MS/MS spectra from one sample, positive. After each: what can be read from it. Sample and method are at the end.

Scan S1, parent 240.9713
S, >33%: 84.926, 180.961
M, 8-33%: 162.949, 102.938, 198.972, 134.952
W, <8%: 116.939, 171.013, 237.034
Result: Reads as inorganic or metal-containing ion. Confidence 0.80. Retention time: 3.2 min.

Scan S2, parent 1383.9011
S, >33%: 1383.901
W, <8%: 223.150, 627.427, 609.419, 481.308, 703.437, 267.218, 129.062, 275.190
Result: Ion formula C76H128NaO20+; adduct and structure open. Another ion of the same compound would help confirm this. Retention time: 6.8 min.

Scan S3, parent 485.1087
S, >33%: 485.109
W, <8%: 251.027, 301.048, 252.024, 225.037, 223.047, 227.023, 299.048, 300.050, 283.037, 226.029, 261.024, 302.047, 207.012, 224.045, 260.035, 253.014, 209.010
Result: Tentative composition C22H22NaO11+. A better scan would help confirm this. Confidence 0.75. Retention time: 6.4 min.
Fragment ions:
485.109 C22H22NaO11+ precursor
261.024 C9H9O9+

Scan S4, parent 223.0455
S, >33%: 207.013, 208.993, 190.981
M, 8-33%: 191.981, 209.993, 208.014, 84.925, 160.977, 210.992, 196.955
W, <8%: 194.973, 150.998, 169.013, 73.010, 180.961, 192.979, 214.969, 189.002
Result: Reads as inorganic or metal-containing ion. A better scan would help confirm this. Confidence 0.73. Retention time: 3.0 min.

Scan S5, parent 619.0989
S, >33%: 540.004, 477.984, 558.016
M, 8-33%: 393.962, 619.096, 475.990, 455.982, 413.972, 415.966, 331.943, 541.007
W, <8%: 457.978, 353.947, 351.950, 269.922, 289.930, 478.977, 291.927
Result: Reads as inorganic or metal-containing ion. Confidence 0.80. Retention time: 7.4 min.

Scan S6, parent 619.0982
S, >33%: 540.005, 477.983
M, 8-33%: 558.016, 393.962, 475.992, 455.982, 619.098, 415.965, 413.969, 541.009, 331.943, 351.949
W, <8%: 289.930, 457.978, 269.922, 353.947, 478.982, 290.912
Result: Reads as inorganic or metal-containing ion. Confidence 0.80. Retention time: 7.5 min.

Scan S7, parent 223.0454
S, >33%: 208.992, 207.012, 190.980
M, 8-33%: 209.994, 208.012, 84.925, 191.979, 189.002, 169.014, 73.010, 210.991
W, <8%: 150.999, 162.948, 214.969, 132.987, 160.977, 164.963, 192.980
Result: Reads as inorganic or metal-containing ion. A better scan would help confirm this. Confidence 0.78. Retention time: 3.1 min.

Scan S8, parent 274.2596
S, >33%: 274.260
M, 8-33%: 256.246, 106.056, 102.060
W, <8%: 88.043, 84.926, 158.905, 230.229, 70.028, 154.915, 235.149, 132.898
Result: Precursor loses H2O to 256.246. Small ions: 70.028 C3H4NO+. Retention time: 3.7 min.

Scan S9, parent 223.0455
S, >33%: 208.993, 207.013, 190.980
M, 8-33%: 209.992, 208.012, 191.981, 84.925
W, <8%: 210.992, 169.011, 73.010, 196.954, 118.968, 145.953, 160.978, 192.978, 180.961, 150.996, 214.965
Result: Reads as inorganic or metal-containing ion. A better scan would help confirm this. Confidence 0.77. Retention time: 3.1 min.

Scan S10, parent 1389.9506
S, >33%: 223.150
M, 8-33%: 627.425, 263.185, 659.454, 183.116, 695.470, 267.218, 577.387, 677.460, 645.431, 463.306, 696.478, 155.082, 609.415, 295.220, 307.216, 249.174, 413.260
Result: Ion formula C78H133O20+; adduct and structure open. Some main peaks are unassigned, so the spectrum may be mixed. Retention time: 7.3 min.

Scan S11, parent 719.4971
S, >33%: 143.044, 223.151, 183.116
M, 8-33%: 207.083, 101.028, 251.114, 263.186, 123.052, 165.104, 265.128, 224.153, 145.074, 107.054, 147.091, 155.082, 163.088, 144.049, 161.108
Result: Small ions: 147.091 C9H11N2+, 143.044 C5H7N2O3+. Retention time: 4.1 min.

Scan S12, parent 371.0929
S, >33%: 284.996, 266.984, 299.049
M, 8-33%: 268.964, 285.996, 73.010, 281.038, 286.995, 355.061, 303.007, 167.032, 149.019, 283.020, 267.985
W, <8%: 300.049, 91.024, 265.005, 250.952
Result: Reads as iron adduct ion (FeC14H23N2O6+). A better scan would help confirm this. Confidence 0.71. Retention time: 7.1 min.

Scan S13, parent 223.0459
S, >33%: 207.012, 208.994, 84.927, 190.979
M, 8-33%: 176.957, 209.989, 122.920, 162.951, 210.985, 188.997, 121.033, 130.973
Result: Reads as inorganic or metal-containing ion. A better scan would help confirm this. Confidence 0.77. Retention time: 4.6 min.

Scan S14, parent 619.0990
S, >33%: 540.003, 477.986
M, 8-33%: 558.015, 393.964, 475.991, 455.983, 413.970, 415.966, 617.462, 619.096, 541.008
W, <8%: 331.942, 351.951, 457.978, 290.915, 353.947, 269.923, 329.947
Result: Reads as inorganic or metal-containing ion. Confidence 0.80. Retention time: 7.4 min.

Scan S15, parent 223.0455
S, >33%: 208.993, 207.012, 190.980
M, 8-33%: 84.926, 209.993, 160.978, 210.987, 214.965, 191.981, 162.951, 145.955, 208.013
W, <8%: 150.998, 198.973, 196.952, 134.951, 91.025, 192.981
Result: Reads as inorganic or metal-containing ion. A better scan would help confirm this. Confidence 0.74. Retention time: 3.2 min.

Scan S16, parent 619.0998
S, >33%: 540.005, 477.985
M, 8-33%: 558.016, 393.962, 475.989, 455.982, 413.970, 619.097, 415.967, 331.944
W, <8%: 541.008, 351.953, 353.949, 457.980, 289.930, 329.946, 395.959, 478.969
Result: Reads as inorganic or metal-containing ion. Confidence 0.80. Retention time: 7.6 min.

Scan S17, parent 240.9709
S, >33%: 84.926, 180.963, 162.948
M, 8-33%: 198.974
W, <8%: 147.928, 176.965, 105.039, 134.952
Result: Reads as inorganic or metal-containing ion. Confidence 0.80. Retention time: 3.3 min.

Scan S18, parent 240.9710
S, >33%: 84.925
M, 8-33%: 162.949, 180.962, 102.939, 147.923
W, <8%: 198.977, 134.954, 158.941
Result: Reads as inorganic or metal-containing ion. Confidence 0.80. Retention time: 1.6 min.

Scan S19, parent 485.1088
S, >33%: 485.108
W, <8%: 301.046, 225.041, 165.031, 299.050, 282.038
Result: Tentative composition C22H22NaO11+. A better scan would help confirm this. Confidence 0.75. Retention time: 6.5 min.
Fragment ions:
485.108 C22H22NaO11+ precursor
301.046 C17H10NaO4+ (C5H12O7 lost)
299.050 C14H12NaO6+ (C8H10O5 lost)
165.031 C10H6NaO+

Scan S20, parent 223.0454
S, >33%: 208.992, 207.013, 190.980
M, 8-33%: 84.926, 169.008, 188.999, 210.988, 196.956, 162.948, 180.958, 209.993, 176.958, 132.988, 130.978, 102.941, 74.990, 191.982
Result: Reads as inorganic or metal-containing ion. A better scan would help confirm this. Confidence 0.77. Retention time: 4.6 min.

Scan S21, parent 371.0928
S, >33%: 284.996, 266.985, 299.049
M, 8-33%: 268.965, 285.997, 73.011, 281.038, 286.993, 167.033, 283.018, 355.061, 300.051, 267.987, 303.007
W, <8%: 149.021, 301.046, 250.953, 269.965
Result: Reads as iron adduct ion (FeC14H23N2O6+). A better scan would help confirm this. Confidence 0.73. Retention time: 7.2 min.

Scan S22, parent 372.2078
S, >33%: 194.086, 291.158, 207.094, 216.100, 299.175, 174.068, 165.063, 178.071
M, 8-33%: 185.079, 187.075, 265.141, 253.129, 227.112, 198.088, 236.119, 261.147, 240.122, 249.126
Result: Tentative formulas, best first: C17H31N3O4P+ (86% of fragment height). Retention time: 3.6 min.

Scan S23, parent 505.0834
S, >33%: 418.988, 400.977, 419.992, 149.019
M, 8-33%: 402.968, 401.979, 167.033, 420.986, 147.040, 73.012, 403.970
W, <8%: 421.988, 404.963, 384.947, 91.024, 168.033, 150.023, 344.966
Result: Unknown. Retention time: 6.8 min.

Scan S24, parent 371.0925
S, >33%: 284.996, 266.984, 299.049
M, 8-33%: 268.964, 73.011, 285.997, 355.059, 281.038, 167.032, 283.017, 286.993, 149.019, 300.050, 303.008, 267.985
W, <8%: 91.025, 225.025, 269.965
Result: Reads as iron adduct ion (FeC14H23N2O6+). A better scan would help confirm this. Confidence 0.72. Retention time: 7.2 min.

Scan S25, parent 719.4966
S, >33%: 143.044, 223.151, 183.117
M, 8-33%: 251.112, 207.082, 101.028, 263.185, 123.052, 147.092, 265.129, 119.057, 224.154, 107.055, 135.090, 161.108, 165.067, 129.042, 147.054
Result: Small ions: 143.044 C5H7N2O3+. Retention time: 4.1 min.

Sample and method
Species: Rivulariaceae (cyanobacteria)
Instrument: maXis
Preparation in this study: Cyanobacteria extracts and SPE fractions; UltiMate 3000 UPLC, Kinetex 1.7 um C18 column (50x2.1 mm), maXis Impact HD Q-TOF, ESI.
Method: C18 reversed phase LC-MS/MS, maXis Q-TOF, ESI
Data set: Cyanobacteria extracts and fractions - LC-MSMS
Repository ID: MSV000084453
